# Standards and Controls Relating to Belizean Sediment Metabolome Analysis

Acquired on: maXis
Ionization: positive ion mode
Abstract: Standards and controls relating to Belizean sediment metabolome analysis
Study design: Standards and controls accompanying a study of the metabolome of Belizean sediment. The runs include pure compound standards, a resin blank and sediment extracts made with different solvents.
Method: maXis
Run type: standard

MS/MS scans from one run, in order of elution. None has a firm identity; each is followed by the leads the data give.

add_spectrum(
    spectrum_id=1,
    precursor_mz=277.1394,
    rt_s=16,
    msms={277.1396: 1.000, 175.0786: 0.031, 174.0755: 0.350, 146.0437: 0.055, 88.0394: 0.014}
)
Candidate ion formulas, none certain: C11H21N2O6+ 0.32. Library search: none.

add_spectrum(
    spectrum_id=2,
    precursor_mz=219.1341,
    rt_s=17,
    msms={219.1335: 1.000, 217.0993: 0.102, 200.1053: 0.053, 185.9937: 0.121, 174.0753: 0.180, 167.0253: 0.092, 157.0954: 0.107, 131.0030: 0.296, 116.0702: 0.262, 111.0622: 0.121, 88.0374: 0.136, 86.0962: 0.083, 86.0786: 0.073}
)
Precursor loses C2H7N to 174.0753. No confident formula. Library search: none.

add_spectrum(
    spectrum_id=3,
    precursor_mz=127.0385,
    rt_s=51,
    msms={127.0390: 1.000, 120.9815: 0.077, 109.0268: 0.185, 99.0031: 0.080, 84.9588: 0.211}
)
Composition C6H7O3+; not identified further. A better scan would help confirm this.
